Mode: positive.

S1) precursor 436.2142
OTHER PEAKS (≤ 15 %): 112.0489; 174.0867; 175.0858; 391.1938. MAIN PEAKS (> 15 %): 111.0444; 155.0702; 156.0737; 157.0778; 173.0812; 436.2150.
Likely magnesium adduct ion: MgC16H34N3O9+. Confidence 0.76. Elutes at 5 s.

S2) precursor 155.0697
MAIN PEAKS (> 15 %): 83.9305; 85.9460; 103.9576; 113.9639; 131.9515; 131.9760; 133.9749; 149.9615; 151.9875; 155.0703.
Best ion formula, uncertain: C8H11O3+. A better scan would help confirm this. Much of the strong signal is not assigned to this ion. Elutes at 6 s.

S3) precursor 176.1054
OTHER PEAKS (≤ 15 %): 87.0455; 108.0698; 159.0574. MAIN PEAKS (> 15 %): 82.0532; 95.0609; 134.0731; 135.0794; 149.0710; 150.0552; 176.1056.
Best ion formula, uncertain: C11H14NO+. A better scan would help confirm this. Elutes at 6 s.

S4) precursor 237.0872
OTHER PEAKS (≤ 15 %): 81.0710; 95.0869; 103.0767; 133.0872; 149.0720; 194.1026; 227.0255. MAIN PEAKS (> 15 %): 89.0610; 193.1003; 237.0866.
Fragments with one fitting formula: 95.0869 C7H11+, 89.0610 C4H9O2+, 81.0710 C6H9+. Commonly read as 89.0610 (polyethylene glycol unit), though other structures fit. Formula candidates: C9H18O5P+, score 0.24. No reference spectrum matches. Elutes at 5 s.

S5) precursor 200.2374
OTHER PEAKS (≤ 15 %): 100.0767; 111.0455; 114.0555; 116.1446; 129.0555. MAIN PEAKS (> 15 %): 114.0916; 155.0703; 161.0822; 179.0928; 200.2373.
Best ion formula, uncertain: C13H30N+. A better scan would help confirm this. Elutes at 5 s.

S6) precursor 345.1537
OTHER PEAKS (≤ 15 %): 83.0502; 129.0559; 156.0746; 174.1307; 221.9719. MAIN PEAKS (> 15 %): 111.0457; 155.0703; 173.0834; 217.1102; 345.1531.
Best ion formula, uncertain: C16H25O8+. Possibly formed in the source. Confidence 0.59. Elutes at 6 s.

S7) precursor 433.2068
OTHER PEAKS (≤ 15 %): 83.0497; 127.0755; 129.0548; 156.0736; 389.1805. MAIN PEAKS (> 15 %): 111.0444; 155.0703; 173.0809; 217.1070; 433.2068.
[M+H]+ of C20H32O10; best candidate, uncertain: 1,4,7,14,17,20-hexaoxacyclohexacosane-8,13,21,26-tetrone, O=C1CCCCC(=O)OCCOCCOC(=O)CCCCC(=O)OCCOCCO1. Confidence 0.67. Elutes at 8 s.
Possible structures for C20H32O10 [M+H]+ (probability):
67% 1,4,7,14,17,20-hexaoxacyclohexacosane-8,13,21,26-tetrone, O=C1CCCCC(=O)OCCOCCOC(=O)CCCCC(=O)OCCOCCO1
33% something else

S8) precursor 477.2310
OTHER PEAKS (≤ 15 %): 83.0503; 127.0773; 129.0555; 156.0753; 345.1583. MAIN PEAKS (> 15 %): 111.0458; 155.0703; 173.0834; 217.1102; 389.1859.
Ion C22H37O11+, likely [M+H]+ of C22H36O11; structure open. Confidence 0.77. Elutes at 5 s.
Possible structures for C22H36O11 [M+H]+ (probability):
20% O=C1CCCCC(=O)OCCOCCOC(=O)CCCCC(=O)OCCOCCOCCO1 (in silico)
80% something else

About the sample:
Organism or sample type: Homo sapiens
Mass spectrometer: Q Exactive
Study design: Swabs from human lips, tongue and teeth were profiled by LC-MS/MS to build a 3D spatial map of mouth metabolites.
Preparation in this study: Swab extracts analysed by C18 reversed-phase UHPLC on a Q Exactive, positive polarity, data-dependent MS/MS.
Material: mouth swab
Method: C18 RP-UHPLC, Q Exactive, positive mode
Data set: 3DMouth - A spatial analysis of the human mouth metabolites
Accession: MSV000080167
